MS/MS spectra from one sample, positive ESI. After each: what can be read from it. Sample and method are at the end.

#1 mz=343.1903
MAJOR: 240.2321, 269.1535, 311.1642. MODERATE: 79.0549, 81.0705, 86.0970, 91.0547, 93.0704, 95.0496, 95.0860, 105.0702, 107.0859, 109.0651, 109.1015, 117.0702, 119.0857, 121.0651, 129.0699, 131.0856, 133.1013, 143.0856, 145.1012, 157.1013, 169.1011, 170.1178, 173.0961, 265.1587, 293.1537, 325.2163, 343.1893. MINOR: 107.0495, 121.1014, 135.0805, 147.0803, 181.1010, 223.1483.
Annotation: Best ion formula, uncertain: C21H27O4+. Some main peaks are unassigned, so the spectrum may be mixed. It comes off at 521 s.

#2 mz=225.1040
MAJOR: 109.1015 [C8H13+], 143.0259 [C7H8ClO+ loss of C6H10], 147.1168 [C11H15+ loss of C2H3ClO], 169.0415 [C9H10ClO+ loss of C4H8], 171.1168 [C13H15+ loss of H3ClO], 189.1274 [C13H17O+ loss of HCl], 225.1044 [precursor]. MODERATE: 81.0705 [C6H9+], 91.0547 [C7H7+], 95.0860 [C7H11+], 105.0702 [C8H9+], 107.0859 [C8H11+], 119.0858 [C9H11+], 123.0806 [C8H11O+], 129.0103 [C6H6ClO+ loss of C7H12], 129.0467 [C7H10Cl+ loss of C6H8O], 131.0856 [C10H11+ loss of C3H7ClO], 133.1012 [C10H13+ loss of C3H5ClO], 141.0464 [C8H10Cl+ loss of C5H8O], 143.0856 [C11H11+ loss of C2H7ClO], 145.1012 [C11H13+ loss of C2H5ClO], 147.0804 [C10H11O+ loss of C3H7Cl], 149.0961 [C10H13O+ loss of C3H5Cl], 156.0934, 161.1325 [C12H17+ loss of CHClO], 165.0465 [C10H10Cl+ loss of C3H8O], 165.0911, 165.1275 [C11H17O+ loss of C2HCl], 172.1246, 193.1224, 207.0935 [C13H16Cl+ loss of H2O], 207.1372. MINOR: 93.0704 [C7H9+], 121.1014 [C9H13+], 129.0700 [C10H9+ loss of C3H9ClO], 133.0649 [C9H9O+ loss of C4H9Cl].
Annotation: Likely formula C13H17ClO ([M+H]+, ion C13H18ClO+). Estimated probability 0.79. It comes off at 493 s.

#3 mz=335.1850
MAJOR: 184.1122, 335.1829 [precursor]. MODERATE: 79.0549 [C6H7+], 81.0705 [C6H9+], 91.0548 [C7H7+], 93.0704 [C7H9+], 95.0497 [C6H7O+], 95.0861 [C7H11+], 105.0703 [C8H9+], 107.0496 [C7H7O+], 107.0860 [C8H11+], 109.0651 [C7H9O+], 117.0702 [C9H9+], 119.0858 [C9H11+], 121.0650 [C8H9O+], 121.1014 [C9H13+], 123.0807 [C8H11O+], 129.0701 [C10H9+], 131.0857 [C10H11+], 133.0650 [C9H9O+], 133.1014 [C10H13+], 135.0806 [C9H11O+], 143.0856 [C11H11+], 145.1012 [C11H13+], 147.0805 [C10H11O+], 149.0961 [C10H13O+], 155.0855 [C12H11+], 157.1011 [C12H13+], 159.0805 [C11H11O+], 161.0963 [C11H13O+], 169.1013 [C13H13+], 171.1168 [C13H15+], 239.1433 [C17H19O+ loss of C2H8O4], 257.1535 [C17H21O2+ loss of C2H6O3], 285.1483 [C18H21O3+ loss of CH6O2], 303.1588 [C18H23O4+ loss of CH4O].
Annotation: Ion formula C19H27O5+; adduct and structure open. Estimated probability 0.98. It comes off at 518 s.

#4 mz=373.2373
MAJOR: 79.0548 [C6H7+], 81.0705 [C6H9+], 91.0547 [C7H7+], 93.0704 [C7H9+], 95.0496 [C6H7O+], 95.0860 [C7H11+], 97.0653 [C6H9O+], 105.0703 [C8H9+], 107.0495 [C7H7O+], 107.0859 [C8H11+], 109.0651 [C7H9O+], 115.0869, 117.0701 [C9H9+], 119.0858 [C9H11+], 121.0650 [C8H9O+], 121.1014 [C9H13+], 123.0807 [C8H11O+], 129.0700 [C10H9+], 131.0856 [C10H11+], 133.0649 [C9H9O+], 133.1013 [C10H13+], 135.0806 [C9H11O+], 137.0598 [C8H9O2+], 143.0856 [C11H11+], 145.1012 [C11H13+], 147.0805 [C10H11O+], 147.1169 [C11H15+], 151.0753 [C9H11O2+], 157.1011 [C12H13+], 161.0961 [C11H13O+], 161.1324 [C12H17+], 171.1167 [C13H15+], 185.1325 [C14H17+], 189.1273 [C13H17O+], 355.2636, 373.2387 [precursor].
Annotation: Likely formula C23H32O4 ([M+H]+, ion C23H33O4+). Estimated probability 0.79. It comes off at 536 s.
Structure candidates for C23H32O4 [M+H]+, most likely first: Prorenoate, CC12CCC(=O)C=C1C1CC1C1C2CCC2(C)C1CCC2(O)CCC(=O)O (16%); CCC=CCC(O)C=CC=CCC=CC=CC(C=O)CC=CCCOC=O (6%); not listed (78%)

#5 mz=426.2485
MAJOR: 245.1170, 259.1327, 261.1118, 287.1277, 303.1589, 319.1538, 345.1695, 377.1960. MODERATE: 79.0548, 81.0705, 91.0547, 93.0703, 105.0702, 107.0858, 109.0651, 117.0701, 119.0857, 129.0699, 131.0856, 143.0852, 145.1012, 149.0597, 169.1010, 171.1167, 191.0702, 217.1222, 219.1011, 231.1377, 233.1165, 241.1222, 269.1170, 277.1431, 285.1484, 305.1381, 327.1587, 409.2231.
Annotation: Likely formula C22H32O7 ([M+NH4]+, ion C22H36NO7+). Some main peaks are unassigned, so the spectrum may be mixed. It comes off at 496 s.

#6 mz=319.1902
MAJOR: 79.0549 [C6H7+], 81.0705 [C6H9+], 91.0547 [C7H7+], 93.0703 [C7H9+], 95.0496 [C6H7O+], 95.0860 [C7H11+], 105.0703 [C8H9+], 107.0495 [C7H7O+], 107.0859 [C8H11+], 109.0651 [C7H9O+], 117.0701 [C9H9+], 119.0857 [C9H11+], 121.0650 [C8H9O+], 129.0700 [C10H9+], 131.0856 [C10H11+], 133.0649 [C9H9O+], 143.0856 [C11H11+], 145.0648 [C10H9O+], 145.1012 [C11H13+], 147.0805 [C10H11O+], 149.0961 [C10H13O+], 157.1012 [C12H13+], 159.0804 [C11H11O+], 167.0854 [C13H11+], 169.1011 [C13H13+], 181.1010, 185.0961 [C13H13O+], 199.1117 [C14H15O+], 209.0963, 213.0911, 227.1068, 227.1423, 255.1013, 269.1538 [C18H21O2+ loss of CH6O2], 287.1281, 319.1901 [precursor].
Annotation: A weak lead: FA 18:6;O2 methyl ester, C19H26O4, [M+H]+. Estimated probability 0.50. It comes off at 514 s.

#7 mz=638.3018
MAJOR: 87.0446 [C4H7O2+], 155.0703 [C8H11O3+], 259.1176 [C12H19O6+]. MODERATE: 173.0809 [C8H13O4+], 191.0914 [C8H15O5+], 241.1069 [C12H17O5+], 277.1280 [C12H21O7+], 345.1545 [C16H25O8+], 363.1651 [C16H27O9+]. MINOR: 105.0551 [C4H9O3+].
Annotation: [M+NH4]+ of C28H44O15, probably CC(O)CC(=O)OC(C)CC(=O)OC(C)CC(=O)OC(C)CC(=O)OC(C)CC(=O)OC(C)CC(=O)OC(C)CC(=O)O. Class: Carboxylic acids and derivatives. Estimated probability 0.75. It comes off at 522 s.
Structure candidates for C28H44O15 [M+NH4]+, most likely first: CC(O)CC(=O)OC(C)CC(=O)OC(C)CC(=O)OC(C)CC(=O)OC(C)CC(=O)OC(C)CC(=O)OC(C)CC(=O)O (75%); not listed (25%)

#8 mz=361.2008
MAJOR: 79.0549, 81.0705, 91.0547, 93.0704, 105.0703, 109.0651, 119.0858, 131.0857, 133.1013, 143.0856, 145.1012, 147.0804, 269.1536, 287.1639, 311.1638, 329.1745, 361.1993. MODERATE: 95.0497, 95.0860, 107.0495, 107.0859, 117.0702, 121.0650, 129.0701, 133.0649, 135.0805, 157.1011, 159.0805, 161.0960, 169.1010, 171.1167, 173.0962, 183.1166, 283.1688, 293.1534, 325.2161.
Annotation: Mass differences fit CH4O to 329.1745. Tentative formulas, best first: C21H29O5+, score 0.91. If C21H29O5+: assigned ions: 329.1745 C20H25O4+, 311.1638 C20H23O3+, 293.1534 C20H21O2+, 287.1639 C18H23O3+, 283.1688 C19H23O2+, 269.1536 C18H21O2+, 183.1166 C14H15+, 173.0962 C12H13O+, 171.1167 C13H15+, 169.1010 C13H13+, 161.0960 C11H13O+, 159.0805 C11H11O+, 157.1011 C12H13+, 147.0804 C10H11O+, 145.1012 C11H13+, 143.0856 C11H11+, 135.0805 C9H11O+, 133.1013 C10H13+, 133.0649 C9H9O+, 131.0857 C10H11+, 129.0701 C10H9+, 121.0650 C8H9O+, 119.0858 C9H11+, 117.0702 C9H9+, 109.0651 C7H9O+, 107.0859 C8H11+, 107.0495 C7H7O+, 105.0703 C8H9+, 95.0860 C7H11+, 95.0497 C6H7O+, 93.0704 C7H9+, 91.0547 C7H7+, 81.0705 C6H9+, 79.0549 C6H7+. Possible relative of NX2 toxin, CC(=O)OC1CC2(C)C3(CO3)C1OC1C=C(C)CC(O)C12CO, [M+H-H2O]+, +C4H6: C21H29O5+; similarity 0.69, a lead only. It comes off at 520 s.

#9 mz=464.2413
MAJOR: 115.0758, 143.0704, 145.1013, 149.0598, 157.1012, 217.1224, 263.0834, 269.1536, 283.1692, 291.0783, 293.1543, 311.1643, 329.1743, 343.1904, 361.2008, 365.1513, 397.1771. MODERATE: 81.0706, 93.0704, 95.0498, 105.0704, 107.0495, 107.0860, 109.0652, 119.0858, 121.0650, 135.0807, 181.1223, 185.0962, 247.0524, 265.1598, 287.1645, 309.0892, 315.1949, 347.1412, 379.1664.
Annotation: By mass alone: 157.1012 C12H13+, 145.1013 C11H13+, 143.0704 C7H11O3+, 135.0807 C9H11O+, 121.0650 C8H9O+, 119.0858 C9H11+, 115.0758 C6H11O2+, 109.0652 C7H9O+, 107.0860 C8H11+, 107.0495 C7H7O+, 105.0704 C8H9+, 95.0498 C6H7O+, 93.0704 C7H9+. Tentative formulas, best first: C21H39NO8P+, score 0.49. It comes off at 532 s.

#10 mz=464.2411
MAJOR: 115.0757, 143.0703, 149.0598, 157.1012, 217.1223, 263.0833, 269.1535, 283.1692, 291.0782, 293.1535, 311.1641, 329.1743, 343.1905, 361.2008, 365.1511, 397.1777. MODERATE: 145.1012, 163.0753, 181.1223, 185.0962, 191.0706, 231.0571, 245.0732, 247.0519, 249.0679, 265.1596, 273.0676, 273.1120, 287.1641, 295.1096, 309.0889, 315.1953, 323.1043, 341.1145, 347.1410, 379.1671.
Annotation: Tentative formulas, best first: C21H39NO8P+, score 0.58. Top candidate: [M+H]+ of C21H38NO8P. If C21H39NO8P+: fragment formulas: 397.1777 C20H30O6P+, 379.1671 C20H28O5P+, 365.1511 C19H26O5P+, 361.2008 C21H29O5+, 347.1410 C19H24O4P+, 329.1743 C20H25O4+, 315.1953 C20H27O3+, 311.1641 C20H23O3+, 287.1641 C18H23O3+, 283.1692 C19H23O2+, 269.1535 C18H21O2+, 265.1596 C19H21O+, 249.0679 C13H14O3P+, 247.0519 C13H12O3P+, 217.1223 C14H17O2+, 191.0706 C11H11O3+, 185.0962 C13H13O+, 181.1223 C11H17O2+, 163.0753 C10H11O2+, 157.1012 C12H13+, 149.0598 C9H9O2+, 145.1012 C11H13+, 143.0703 C7H11O3+, 115.0757 C6H11O2+. It comes off at 520 s.

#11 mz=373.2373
MAJOR: 79.0549 [C6H7+], 81.0705 [C6H9+], 91.0548 [C7H7+], 93.0704 [C7H9+], 95.0497 [C6H7O+], 95.0861 [C7H11+], 97.0653 [C6H9O+], 105.0704 [C8H9+], 107.0495 [C7H7O+], 107.0860 [C8H11+], 109.0652 [C7H9O+], 117.0702 [C9H9+], 119.0858 [C9H11+], 121.0651 [C8H9O+], 129.0701 [C10H9+], 131.0857 [C10H11+], 133.0650 [C9H9O+], 133.1013 [C10H13+], 135.0806 [C9H11O+], 137.0962 [C9H13O+], 141.0700 [C11H9+], 143.0857 [C11H11+], 145.1013 [C11H13+], 147.0806 [C10H11O+], 147.1169 [C11H15+], 155.0856 [C12H11+], 157.1013 [C12H13+], 159.1169 [C12H15+], 161.0962 [C11H13O+], 169.1012 [C13H13+], 171.1169 [C13H15+], 175.1119 [C12H15O+], 181.1011 [C14H13+], 183.1169 [C14H15+], 187.1119 [C13H15O+], 355.2637.
Annotation: Likely formula C23H32O4 ([M+H]+, ion C23H33O4+). Estimated probability 0.86. It comes off at 517 s.
Structure candidates for C23H32O4 [M+H]+, most likely first: Prorenoate, CC12CCC(=O)C=C1C1CC1C1C2CCC2(C)C1CCC2(O)CCC(=O)O (23%); not listed (77%)

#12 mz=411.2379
MAJOR: 163.1118 [C11H15O+], 181.1224 [C11H17O2+]. MODERATE: 79.0549 [C6H7+], 81.0706 [C6H9+], 83.0498 [C5H7O+], 91.0548 [C7H7+], 93.0704 [C7H9+], 95.0497 [C6H7O+], 105.0703 [C8H9+], 109.0651 [C7H9O+], 115.0757 [C6H11O2+], 119.0858 [C9H11+], 121.0651 [C8H9O+], 121.1015 [C9H13+], 123.0807 [C8H11O+], 125.0599 [C7H9O2+], 131.0858 [C10H11+], 133.1014 [C10H13+], 143.0704 [C7H11O3+], 145.1013 [C11H13+], 149.0598 [C9H9O2+], 157.1012 [C12H13+], 311.1643 [C20H23O3+], 329.1745 [C20H25O4+ loss of C2H10O3], 347.1851 [C20H27O5+ loss of C2H8O2], 361.2014 [C21H29O5+ loss of CH6O2]. MINOR: 95.0861 [C7H11+], 97.0653 [C6H9O+], 107.0495 [C7H7O+], 107.0859 [C8H11+], 117.0702 [C9H9+], 135.0807 [C9H11O+], 137.0598 [C8H9O2+], 191.0706 [C11H11O3+], 273.1122, 283.1691 [C19H23O2+].
Annotation: Likely formula C22H34O7 ([M+H]+, ion C22H35O7+). Estimated probability 0.89. It comes off at 521 s.

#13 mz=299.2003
MAJOR: 299.2002 [precursor]. MODERATE: 79.0548 [C6H7+], 81.0705 [C6H9+], 91.0547 [C7H7+], 93.0704 [C7H9+], 95.0860 [C7H11+], 105.0702 [C8H9+], 107.0859 [C8H11+], 109.0651 [C7H9O+], 117.0701 [C9H9+], 119.0857 [C9H11+], 121.1014 [C9H13+], 129.0700 [C10H9+], 131.0856 [C10H11+], 133.1013 [C10H13+], 135.0804 [C9H11O+], 143.0856 [C11H11+], 145.1012 [C11H13+], 157.1012 [C12H13+], 161.1324 [C12H17+], 169.1010 [C13H13+], 171.1168 [C13H15+], 183.1169 [C14H15+], 185.0963 [C13H13O+], 229.1223 [C15H17O2+ loss of C5H10], 256.1820 [C18H24O+•], 257.1897 [C18H25O+ loss of C2H2O], 281.1176. MINOR: 147.0805 [C10H11O+], 155.0854 [C12H11+], 159.1169 [C12H15+], 185.1324 [C14H17+], 187.1118 [C13H15O+], 197.1326 [C15H17+], 211.1120 [C15H15O+ loss of C5H12O], 281.1919.
Annotation: Ion formula C20H27O2+; adduct and structure open. Estimated probability 0.99. It comes off at 533 s.

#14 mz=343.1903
MAJOR: 81.0705 [C6H9+], 93.0704 [C7H9+], 105.0702 [C8H9+], 131.0856 [C10H11+], 240.2321, 269.1536 [C18H21O2+ loss of C3H6O2], 311.1639 [C20H23O3+ loss of CH4O], 343.1891 [precursor]. MODERATE: 79.0549 [C6H7+], 91.0547 [C7H7+], 95.0496 [C6H7O+], 95.0860 [C7H11+], 107.0495 [C7H7O+], 107.0859 [C8H11+], 109.0651 [C7H9O+], 109.1015 [C8H13+], 117.0702 [C9H9+], 119.0858 [C9H11+], 121.0650 [C8H9O+], 121.1014 [C9H13+], 129.0700 [C10H9+], 133.1013 [C10H13+], 135.0806 [C9H11O+], 143.0856 [C11H11+], 145.1012 [C11H13+], 147.0805 [C10H11O+], 157.1012 [C12H13+], 159.1169 [C12H15+], 161.0960 [C11H13O+], 169.1011 [C13H13+], 173.0962 [C12H13O+], 177.0912 [C11H13O2+], 183.1168 [C14H15+], 265.1585 [C19H21O+ loss of C2H6O3], 293.1522, 325.2161.
Annotation: Best ion formula, uncertain: C21H27O4+. Estimated probability 0.59. It comes off at 529 s.

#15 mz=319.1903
MAJOR: 79.0549 [C6H7+], 81.0705 [C6H9+], 91.0547 [C7H7+], 93.0704 [C7H9+], 95.0496 [C6H7O+], 95.0861 [C7H11+], 105.0703 [C8H9+], 107.0495 [C7H7O+], 107.0859 [C8H11+], 109.0652 [C7H9O+], 117.0701 [C9H9+], 119.0858 [C9H11+], 121.0650 [C8H9O+], 129.0700 [C10H9+], 131.0857 [C10H11+], 133.0649 [C9H9O+], 133.1013 [C10H13+], 135.0806 [C9H11O+], 143.0856 [C11H11+], 145.1012 [C11H13+], 147.0805 [C10H11O+], 149.0962 [C10H13O+], 151.0753 [C9H11O2+], 157.1011 [C12H13+], 159.0805 [C11H11O+], 161.0961 [C11H13O+], 169.1010 [C13H13+], 173.0962 [C12H13O+], 181.1010, 185.0962 [C13H13O+], 209.1327 [C16H17+], 227.1429 [C16H19O+ loss of C3H8O3], 241.1588 [C17H21O+ loss of C2H6O3], 269.1536 [C18H21O2+ loss of CH6O2], 301.1802 [C19H25O3+ loss of H2O], 319.1899 [precursor].
Annotation: A weak lead: FA 18:6;O2 methyl ester, C19H26O4, [M+H]+. Estimated probability 0.51. It comes off at 508 s.

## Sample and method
Source given for the study: environmental samples
Acquired on: Q Exactive
Sample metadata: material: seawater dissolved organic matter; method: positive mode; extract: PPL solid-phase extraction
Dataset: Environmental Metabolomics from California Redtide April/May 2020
